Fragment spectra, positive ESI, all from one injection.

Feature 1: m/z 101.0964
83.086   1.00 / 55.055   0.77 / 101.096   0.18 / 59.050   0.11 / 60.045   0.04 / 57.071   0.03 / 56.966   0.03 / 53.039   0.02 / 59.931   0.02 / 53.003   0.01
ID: Likely formula C6H12O ([M+H]+, ion C6H13O+). (p = 0.89). Observed at 14.5 min.
Assigned peaks: m/z 55.055 C4H7+ loss of C2H6O; m/z 59.050 C3H7O+ loss of C3H6; m/z 83.086 C6H11+ loss of H2O; m/z 101.096 C6H13O+ precursor
Possible structures for C6H12O [M+H]+ (probability): Ethyl isopropyl ketone, CCC(=O)C(C)C (0.12); Methyl isobutyl ketone, CC(=O)CC(C)C (0.03); none of these (0.85)

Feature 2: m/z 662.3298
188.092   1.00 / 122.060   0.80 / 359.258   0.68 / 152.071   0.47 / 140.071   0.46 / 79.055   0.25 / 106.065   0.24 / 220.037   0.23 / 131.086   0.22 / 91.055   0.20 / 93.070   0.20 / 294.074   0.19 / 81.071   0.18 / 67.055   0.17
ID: Ion formula probably C31H53NO12P+. (p = 0.66). Observed at 14.6 min.
Assigned peaks: m/z 67.055 C5H7+; m/z 79.055 C6H7+; m/z 81.071 C6H9+; m/z 91.055 C7H7+; m/z 93.070 C7H9+; m/z 106.065 C7H8N+; m/z 122.060 C7H8NO+; m/z 131.086 C10H11+; m/z 140.071 C7H10NO2+; m/z 152.071 C8H10NO2+; m/z 188.092 C8H14NO4+; m/z 220.037 C7H11NO5P+; m/z 294.074 C14H14O7+•; m/z 359.258 C23H35O3+
Possible structures for C31H52NO12P [M+H]+ (probability): CCC=CCC=CCC=CCC=CCC=CCCCC(=O)OC(CO)COP(=O)(O)OCCNCC1(O)OCC(O)C(O)C1O (in silico) (0.08); CCC=CCC=CCC=CCC=CCC=CCCCC(=O)OCC(O)COP(=O)(O)OCCNCC1(O)OCC(O)C(O)C1O (in silico) (0.05); none of these (0.87)

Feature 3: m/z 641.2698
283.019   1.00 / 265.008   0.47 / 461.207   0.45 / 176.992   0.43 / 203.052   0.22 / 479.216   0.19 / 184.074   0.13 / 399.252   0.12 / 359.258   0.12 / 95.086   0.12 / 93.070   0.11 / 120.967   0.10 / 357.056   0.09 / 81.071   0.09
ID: Ion formula probably C29H47NaO12P+. A better scan would help confirm this. Observed at 14.6 min.

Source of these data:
Species: Caenorhabditis elegans
Instrument: Q Exactive HF
Genotype: glo-1 null mutant
Method: MS2 acquisition: top5
Material: worm body (endo-metabolome)
Study: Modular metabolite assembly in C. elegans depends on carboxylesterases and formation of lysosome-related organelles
